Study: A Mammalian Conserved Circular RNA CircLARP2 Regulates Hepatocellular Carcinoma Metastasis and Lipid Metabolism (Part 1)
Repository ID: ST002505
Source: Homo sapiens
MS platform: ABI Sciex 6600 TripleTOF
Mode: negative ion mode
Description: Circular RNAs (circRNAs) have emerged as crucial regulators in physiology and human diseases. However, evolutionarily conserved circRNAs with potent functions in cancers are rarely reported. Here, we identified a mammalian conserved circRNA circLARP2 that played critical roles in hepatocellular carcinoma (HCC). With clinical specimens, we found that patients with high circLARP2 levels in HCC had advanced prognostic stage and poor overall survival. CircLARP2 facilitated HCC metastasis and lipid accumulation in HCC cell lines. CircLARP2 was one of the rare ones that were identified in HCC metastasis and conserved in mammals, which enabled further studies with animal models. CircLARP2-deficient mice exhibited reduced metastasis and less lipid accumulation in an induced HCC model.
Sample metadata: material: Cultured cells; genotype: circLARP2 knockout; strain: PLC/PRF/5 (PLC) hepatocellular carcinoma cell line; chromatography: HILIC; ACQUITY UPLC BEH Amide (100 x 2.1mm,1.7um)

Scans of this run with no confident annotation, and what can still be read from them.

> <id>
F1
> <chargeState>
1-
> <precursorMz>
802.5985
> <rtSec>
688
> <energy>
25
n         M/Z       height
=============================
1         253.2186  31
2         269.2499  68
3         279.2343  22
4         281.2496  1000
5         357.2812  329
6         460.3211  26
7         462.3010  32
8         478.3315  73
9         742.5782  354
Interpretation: Ion formula probably C44H85NO9P-. This ion alone may not settle the call. Estimated probability 0.77.
Peak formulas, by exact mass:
- 742.5782: C42H81NO7P- (C2H4O2 lost)
- 478.3315: C24H49NO6P-
- 357.2812: C24H37O2-
- 281.2496: C18H33O2-
- 269.2499: C17H33O2-

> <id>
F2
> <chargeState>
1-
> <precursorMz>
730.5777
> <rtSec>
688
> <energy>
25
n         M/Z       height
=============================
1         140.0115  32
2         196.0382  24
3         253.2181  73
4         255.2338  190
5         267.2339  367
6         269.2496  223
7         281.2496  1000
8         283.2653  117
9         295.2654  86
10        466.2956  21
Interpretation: A weak lead: PE O-36:1, C41H82NO7P, [M-H]-. Estimated probability 0.54. The spectrum may be mixed.
Peak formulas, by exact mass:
- 295.2654: C19H35O2-
- 283.2653: C18H35O2-
- 281.2496: C18H33O2-
- 269.2496: C17H33O2-
- 267.2339: C17H31O2-
- 255.2338: C16H31O2-
- 253.2181: C16H29O2-

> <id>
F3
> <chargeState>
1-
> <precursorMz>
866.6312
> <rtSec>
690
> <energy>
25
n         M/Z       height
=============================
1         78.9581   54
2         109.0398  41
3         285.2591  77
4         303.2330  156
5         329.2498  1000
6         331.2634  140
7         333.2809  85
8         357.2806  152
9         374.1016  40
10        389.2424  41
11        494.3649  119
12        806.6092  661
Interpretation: A weak lead: PC O-40:5, C48H88NO7P, [M+HCOO]-. Estimated probability 0.62.
Peak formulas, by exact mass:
- 806.6092: C47H85NO7P- (C2H4O2 lost)
- 374.1016: C15H21NO8P-
- 357.2806: C24H37O2-
- 333.2809: C22H37O2-
- 329.2498: C22H33O2-
- 303.2330: C20H31O2-
- 285.2591: C21H33-

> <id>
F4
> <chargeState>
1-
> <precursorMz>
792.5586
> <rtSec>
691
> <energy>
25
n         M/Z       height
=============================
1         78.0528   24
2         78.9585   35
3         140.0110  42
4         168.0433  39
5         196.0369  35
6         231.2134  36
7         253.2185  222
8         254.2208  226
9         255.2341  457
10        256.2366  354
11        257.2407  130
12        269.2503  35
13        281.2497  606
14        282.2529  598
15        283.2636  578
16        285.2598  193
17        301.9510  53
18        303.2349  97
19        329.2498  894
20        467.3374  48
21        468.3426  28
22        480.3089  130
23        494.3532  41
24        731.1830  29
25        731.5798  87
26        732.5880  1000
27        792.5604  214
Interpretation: The ion is C45H79NO8P-. The spectrum may be mixed.

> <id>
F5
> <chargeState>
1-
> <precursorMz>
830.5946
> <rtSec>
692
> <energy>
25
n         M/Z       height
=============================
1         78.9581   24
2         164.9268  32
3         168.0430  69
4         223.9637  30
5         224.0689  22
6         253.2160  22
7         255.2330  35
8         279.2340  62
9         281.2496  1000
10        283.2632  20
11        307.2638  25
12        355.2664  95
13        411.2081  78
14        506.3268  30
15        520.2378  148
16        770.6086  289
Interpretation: Ion C45H85NO10P-, likely [M+HCOO]- of C44H84NO8P; structure open. Class: Glycerophospholipids. Estimated probability 0.90.
Peak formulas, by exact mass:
- 355.2664: C24H35O2-
- 281.2496: C18H33O2-
- 279.2340: C18H31O2-
- 168.0430: C4H11NO4P-

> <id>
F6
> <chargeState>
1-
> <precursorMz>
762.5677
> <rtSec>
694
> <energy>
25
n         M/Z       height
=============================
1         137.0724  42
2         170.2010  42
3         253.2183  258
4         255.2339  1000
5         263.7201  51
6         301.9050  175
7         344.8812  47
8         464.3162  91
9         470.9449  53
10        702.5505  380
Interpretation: Ion formula probably C41H81NO9P-. This scan alone may not settle the call. Estimated probability 0.74.
Peak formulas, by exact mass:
- 464.3162: C23H47NO6P-
- 255.2339: C16H31O2-
- 253.2183: C16H29O2-

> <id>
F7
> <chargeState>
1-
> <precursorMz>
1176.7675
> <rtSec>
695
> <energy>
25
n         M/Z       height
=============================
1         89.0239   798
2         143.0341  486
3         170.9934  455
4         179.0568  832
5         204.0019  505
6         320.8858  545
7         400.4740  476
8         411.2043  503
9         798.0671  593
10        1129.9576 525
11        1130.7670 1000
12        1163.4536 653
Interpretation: Ion formula probably C61H110NO20-. This scan alone may not settle the call.

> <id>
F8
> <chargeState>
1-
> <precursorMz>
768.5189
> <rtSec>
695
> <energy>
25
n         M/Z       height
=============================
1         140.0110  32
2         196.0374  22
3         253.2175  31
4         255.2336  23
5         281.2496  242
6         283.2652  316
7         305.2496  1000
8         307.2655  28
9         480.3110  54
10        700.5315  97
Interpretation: Likely the lipid PE O-34:2 (C39H76NO7P, [M-H+HCOONa]-). This ion alone may not settle the call. Estimated probability 0.86. The spectrum may be mixed.
Peak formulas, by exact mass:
- 700.5315: C39H75NO7P- (CHNaO2 lost)
- 480.3110: C23H47NO7P-
- 305.2496: C20H33O2-
- 283.2652: C18H35O2-
- 281.2496: C18H33O2-

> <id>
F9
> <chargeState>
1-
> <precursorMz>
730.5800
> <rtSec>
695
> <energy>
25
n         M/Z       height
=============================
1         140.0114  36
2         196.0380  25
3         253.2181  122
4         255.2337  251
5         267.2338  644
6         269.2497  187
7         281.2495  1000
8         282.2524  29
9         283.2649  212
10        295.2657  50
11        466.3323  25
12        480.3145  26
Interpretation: A weak lead: PE O-36:1, C41H82NO7P, [M-H]-. Estimated probability 0.54. The spectrum may be mixed.
Peak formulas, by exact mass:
- 295.2657: C19H35O2-
- 283.2649: C18H35O2-
- 281.2495: C18H33O2-
- 269.2497: C17H33O2-
- 267.2338: C17H31O2-
- 255.2337: C16H31O2-
- 253.2181: C16H29O2-

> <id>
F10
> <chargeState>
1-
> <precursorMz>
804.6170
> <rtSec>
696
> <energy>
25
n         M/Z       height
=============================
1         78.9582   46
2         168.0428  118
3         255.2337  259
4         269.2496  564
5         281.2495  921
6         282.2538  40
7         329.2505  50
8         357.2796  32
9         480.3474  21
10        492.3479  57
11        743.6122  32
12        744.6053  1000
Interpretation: Ion C44H87NO9P-, likely [M+HCOO]- of C43H86NO7P; structure open. Class: Glycerophospholipids. Estimated probability 0.90.
Peak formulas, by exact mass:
- 492.3479: C25H51NO6P-
- 329.2505: C22H33O2-
- 281.2495: C18H33O2-
- 269.2496: C17H33O2-
- 255.2337: C16H31O2-
- 168.0428: C4H11NO4P-

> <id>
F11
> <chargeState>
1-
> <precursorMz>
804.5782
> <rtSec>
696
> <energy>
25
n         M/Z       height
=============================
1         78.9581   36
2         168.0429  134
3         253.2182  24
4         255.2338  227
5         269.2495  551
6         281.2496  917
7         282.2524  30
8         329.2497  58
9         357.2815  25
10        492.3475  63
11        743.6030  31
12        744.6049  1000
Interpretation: The ion is C43H83NO10P-. Class: Glycerophospholipids. Estimated probability 0.96. The spectrum may be mixed.
Peak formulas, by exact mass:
- 492.3475: C25H51NO6P-
- 329.2497: C22H33O2-
- 281.2496: C18H33O2-
- 269.2495: C17H33O2-
- 255.2338: C16H31O2-
- 168.0429: C4H11NO4P-

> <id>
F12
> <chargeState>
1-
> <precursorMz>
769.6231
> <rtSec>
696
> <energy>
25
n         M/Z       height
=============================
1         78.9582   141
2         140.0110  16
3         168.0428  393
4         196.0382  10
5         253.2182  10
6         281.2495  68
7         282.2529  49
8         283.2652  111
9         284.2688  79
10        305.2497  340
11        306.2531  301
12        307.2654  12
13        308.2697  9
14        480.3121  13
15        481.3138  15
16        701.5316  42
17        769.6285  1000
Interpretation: Ion formula probably C44H86N2O6P-. This ion alone may not settle the call. Estimated probability 0.65. The spectrum may be mixed.
Peak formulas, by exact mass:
- 769.6285: C44H86N2O6P- (precursor)
- 305.2497: C20H33O2-
- 283.2652: C18H35O2-
- 281.2495: C18H33O2-
- 168.0428: C4H11NO4P-

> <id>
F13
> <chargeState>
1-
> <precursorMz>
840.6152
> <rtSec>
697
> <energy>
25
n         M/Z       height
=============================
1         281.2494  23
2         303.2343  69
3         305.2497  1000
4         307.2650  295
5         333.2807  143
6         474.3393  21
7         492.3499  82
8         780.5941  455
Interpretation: A weak lead: PC O-38:4, C46H86NO7P, [M+HCOO]-. Estimated probability 0.51.
Peak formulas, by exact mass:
- 780.5941: C45H83NO7P- (C2H4O2 lost)
- 333.2807: C22H37O2-
- 307.2650: C20H35O2-
- 305.2497: C20H33O2-
- 303.2343: C20H31O2-

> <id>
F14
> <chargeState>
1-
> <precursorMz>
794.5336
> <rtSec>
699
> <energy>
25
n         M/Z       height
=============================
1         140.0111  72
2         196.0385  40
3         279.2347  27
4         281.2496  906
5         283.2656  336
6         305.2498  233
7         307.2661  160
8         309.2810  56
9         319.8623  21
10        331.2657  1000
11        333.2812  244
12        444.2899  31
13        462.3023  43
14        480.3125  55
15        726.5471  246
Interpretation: Likely the lipid PE O-36:3 (C41H78NO7P, [M-H+HCOONa]-). This ion alone may not settle the call. Estimated probability 0.85. The spectrum may be mixed.
Peak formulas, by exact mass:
- 726.5471: C41H77NO7P- (CHNaO2 lost)
- 480.3125: C23H47NO7P-
- 333.2812: C22H37O2-
- 331.2657: C22H35O2-
- 309.2810: C20H37O2-
- 307.2661: C20H35O2-
- 305.2498: C20H33O2-
- 283.2656: C18H35O2-
- 281.2496: C18H33O2-

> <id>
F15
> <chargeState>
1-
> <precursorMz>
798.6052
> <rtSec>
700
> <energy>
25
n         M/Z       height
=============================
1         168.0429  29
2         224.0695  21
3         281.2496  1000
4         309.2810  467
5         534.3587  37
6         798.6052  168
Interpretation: Ion C45H85NO8P-, likely [M-H]- of C45H86NO8P; structure open. Class: Glycerophospholipids. Estimated probability 0.99.
Ranked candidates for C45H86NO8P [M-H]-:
- CCCCCCC=CCCCCCCCCCCCC(=O)OC(COC(=O)CCCCCCCCCC=CCCCCCC)COP(=O)(O)OCCN(C)C (7%)
- Pe-nme2(20:1(11Z)/18:1(11Z)), CCCCCCC=CCCCCCCCCCC(=O)OC(COC(=O)CCCCCCCCCC=CCCCCCCCC)COP(=O)(O)OCCN(C)C (5%)
- none of these (88%)
Peak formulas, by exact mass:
- 798.6052: C45H85NO8P- (precursor)
- 309.2810: C20H37O2-
- 281.2496: C18H33O2-

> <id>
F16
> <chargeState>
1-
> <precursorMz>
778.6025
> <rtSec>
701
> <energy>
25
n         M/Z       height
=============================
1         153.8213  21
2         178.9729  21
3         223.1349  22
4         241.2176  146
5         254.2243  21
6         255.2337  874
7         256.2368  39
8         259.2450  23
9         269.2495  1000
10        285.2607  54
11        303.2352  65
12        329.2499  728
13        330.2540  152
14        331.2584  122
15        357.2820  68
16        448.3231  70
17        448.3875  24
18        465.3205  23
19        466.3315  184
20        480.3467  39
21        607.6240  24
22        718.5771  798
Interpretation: Ion formula probably C42H85NO9P-. This scan alone may not settle the call. Estimated probability 0.68.
Peak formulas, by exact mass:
- 718.5771: C40H81NO7P- (C2H4O2 lost)
- 466.3315: C23H49NO6P-
- 357.2820: C24H37O2-
- 329.2499: C22H33O2-
- 269.2495: C17H33O2-
- 255.2337: C16H31O2-
- 241.2176: C15H29O2-
